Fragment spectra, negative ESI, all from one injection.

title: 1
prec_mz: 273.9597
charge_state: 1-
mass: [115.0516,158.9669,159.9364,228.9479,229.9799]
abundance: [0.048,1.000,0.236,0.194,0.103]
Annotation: Likely inorganic or metal-containing ion. (p = 0.65). It comes off at 598 s. Energy setting: 35.

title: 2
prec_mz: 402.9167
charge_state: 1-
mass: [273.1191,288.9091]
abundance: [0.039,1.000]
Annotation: Likely inorganic or metal-containing ion. A better scan would help confirm this. (p = 0.78). It comes off at 558 s. Energy setting: 35.

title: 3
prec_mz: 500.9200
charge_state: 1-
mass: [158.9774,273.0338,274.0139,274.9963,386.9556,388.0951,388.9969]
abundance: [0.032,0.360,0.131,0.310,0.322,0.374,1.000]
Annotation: Likely inorganic or metal-containing ion. A better scan would help confirm this. (p = 0.78). It comes off at 595 s. Energy setting: 35.

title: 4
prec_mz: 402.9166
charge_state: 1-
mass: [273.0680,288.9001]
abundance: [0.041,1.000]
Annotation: Likely inorganic or metal-containing ion. A better scan would help confirm this. (p = 0.78). It comes off at 555 s. Energy setting: 35.

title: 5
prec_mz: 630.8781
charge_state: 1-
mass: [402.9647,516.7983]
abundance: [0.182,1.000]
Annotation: Likely inorganic or metal-containing ion. (p = 0.65). It comes off at 574 s. Energy setting: 35.

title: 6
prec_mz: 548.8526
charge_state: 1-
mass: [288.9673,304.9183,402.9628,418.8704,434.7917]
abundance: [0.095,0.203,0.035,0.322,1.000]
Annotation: Likely inorganic or metal-containing ion. (p = 0.65). It comes off at 592 s. Energy setting: 35.

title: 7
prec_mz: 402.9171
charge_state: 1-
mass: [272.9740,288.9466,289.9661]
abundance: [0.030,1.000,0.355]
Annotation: Likely inorganic or metal-containing ion. A better scan would help confirm this. (p = 0.78). It comes off at 596 s. Energy setting: 35.

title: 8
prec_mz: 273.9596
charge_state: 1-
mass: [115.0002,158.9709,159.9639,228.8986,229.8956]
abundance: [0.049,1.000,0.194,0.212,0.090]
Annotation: Likely inorganic or metal-containing ion. A better scan would help confirm this. (p = 0.78). It comes off at 570 s. Energy setting: 35.

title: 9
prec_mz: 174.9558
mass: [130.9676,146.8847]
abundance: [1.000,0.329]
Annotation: Likely inorganic or metal-containing ion. A better scan would help confirm this. (p = 0.78). It comes off at 553 s. Energy setting: 35.

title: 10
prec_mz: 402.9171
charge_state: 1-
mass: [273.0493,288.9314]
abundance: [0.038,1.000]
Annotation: Likely inorganic or metal-containing ion. A better scan would help confirm this. (p = 0.78). It comes off at 578 s. Energy setting: 35.

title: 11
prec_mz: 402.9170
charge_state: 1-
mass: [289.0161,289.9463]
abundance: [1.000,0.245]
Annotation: Likely inorganic or metal-containing ion. A better scan would help confirm this. (p = 0.78). It comes off at 574 s. Energy setting: 35.

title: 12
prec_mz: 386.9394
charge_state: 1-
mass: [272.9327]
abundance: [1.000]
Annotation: Likely inorganic or metal-containing ion. A better scan would help confirm this. (p = 0.78). It comes off at 565 s. Energy setting: 35.

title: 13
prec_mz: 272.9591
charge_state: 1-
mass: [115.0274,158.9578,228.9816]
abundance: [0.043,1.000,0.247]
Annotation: Likely inorganic or metal-containing ion. (p = 0.65). It comes off at 558 s. Energy setting: 35.

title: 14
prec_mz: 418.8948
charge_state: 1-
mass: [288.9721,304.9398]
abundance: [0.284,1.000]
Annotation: Likely inorganic or metal-containing ion. (p = 0.65). It comes off at 587 s. Energy setting: 35.

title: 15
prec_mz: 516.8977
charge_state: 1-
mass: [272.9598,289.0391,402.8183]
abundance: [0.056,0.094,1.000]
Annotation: Likely inorganic or metal-containing ion. A better scan would help confirm this. (p = 0.78). It comes off at 586 s. Energy setting: 35.

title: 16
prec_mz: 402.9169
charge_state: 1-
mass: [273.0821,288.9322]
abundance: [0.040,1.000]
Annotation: Likely inorganic or metal-containing ion. A better scan would help confirm this. (p = 0.78). It comes off at 582 s. Energy setting: 35.

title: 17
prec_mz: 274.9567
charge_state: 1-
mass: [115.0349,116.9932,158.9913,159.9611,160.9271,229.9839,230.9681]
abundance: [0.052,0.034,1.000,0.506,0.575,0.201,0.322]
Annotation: Likely inorganic or metal-containing ion. A better scan would help confirm this. (p = 0.78). It comes off at 569 s. Energy setting: 35.

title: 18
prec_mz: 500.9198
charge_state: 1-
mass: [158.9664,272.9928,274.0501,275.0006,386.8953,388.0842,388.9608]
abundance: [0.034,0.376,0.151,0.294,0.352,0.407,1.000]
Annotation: Likely inorganic or metal-containing ion. A better scan would help confirm this. (p = 0.78). It comes off at 572 s. Energy setting: 35.

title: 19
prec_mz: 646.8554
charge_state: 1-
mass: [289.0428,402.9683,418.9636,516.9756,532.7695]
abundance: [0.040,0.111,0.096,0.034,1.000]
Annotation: Likely inorganic or metal-containing ion. (p = 0.65). It comes off at 577 s. Energy setting: 35.

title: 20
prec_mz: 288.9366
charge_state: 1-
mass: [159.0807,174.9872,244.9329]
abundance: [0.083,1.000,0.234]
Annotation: Likely inorganic or metal-containing ion. (p = 0.65). It comes off at 583 s. Energy setting: 35.

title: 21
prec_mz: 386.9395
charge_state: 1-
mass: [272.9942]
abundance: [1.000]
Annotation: Likely inorganic or metal-containing ion. A better scan would help confirm this. (p = 0.78). It comes off at 588 s. Energy setting: 35.

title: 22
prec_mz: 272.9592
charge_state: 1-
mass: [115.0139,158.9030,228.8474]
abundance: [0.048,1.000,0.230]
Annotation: Likely inorganic or metal-containing ion. (p = 0.65). It comes off at 582 s. Energy setting: 35.

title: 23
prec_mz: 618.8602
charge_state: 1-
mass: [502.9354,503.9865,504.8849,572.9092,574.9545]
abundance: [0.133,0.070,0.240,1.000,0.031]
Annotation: Likely inorganic or metal-containing ion. (p = 0.65). It comes off at 585 s. Energy setting: 35.

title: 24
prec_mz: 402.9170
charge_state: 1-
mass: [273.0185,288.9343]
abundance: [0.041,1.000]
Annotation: Likely inorganic or metal-containing ion. A better scan would help confirm this. (p = 0.78). It comes off at 580 s. Energy setting: 35.

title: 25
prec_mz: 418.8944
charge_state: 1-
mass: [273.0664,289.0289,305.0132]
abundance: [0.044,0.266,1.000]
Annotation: Likely inorganic or metal-containing ion. A better scan would help confirm this. (p = 0.78). It comes off at 556 s. Energy setting: 35.

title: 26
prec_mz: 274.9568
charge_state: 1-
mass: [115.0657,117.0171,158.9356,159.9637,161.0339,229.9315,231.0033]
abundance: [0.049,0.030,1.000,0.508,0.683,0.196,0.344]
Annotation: Likely inorganic or metal-containing ion. A better scan would help confirm this. (p = 0.78). It comes off at 598 s. Energy setting: 35.

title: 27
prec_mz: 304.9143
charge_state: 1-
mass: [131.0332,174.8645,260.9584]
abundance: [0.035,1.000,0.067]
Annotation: Likely inorganic or metal-containing ion. (p = 0.65). It comes off at 597 s. Energy setting: 35.

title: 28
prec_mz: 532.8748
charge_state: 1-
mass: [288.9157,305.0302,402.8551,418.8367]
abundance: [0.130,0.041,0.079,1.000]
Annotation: Likely inorganic or metal-containing ion. (p = 0.65). It comes off at 563 s. Energy setting: 35.

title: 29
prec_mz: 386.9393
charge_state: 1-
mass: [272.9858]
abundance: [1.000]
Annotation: Likely inorganic or metal-containing ion. A better scan would help confirm this. (p = 0.78). It comes off at 561 s. Energy setting: 35.

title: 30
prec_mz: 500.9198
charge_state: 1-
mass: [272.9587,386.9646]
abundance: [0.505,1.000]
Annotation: Likely inorganic or metal-containing ion. A better scan would help confirm this. (p = 0.78). It comes off at 590 s. Energy setting: 35.

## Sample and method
Listed for the study as a whole: Petroselinum crispum, blank sample
MS platform: LTQ-FT (Thermo Fisher Scientific)
This injection: treatment: greenhouse grown, 15N labeled; organism: Petroselinum crispum; tissue: shoot
Dataset: LC-MS analysis of parsley
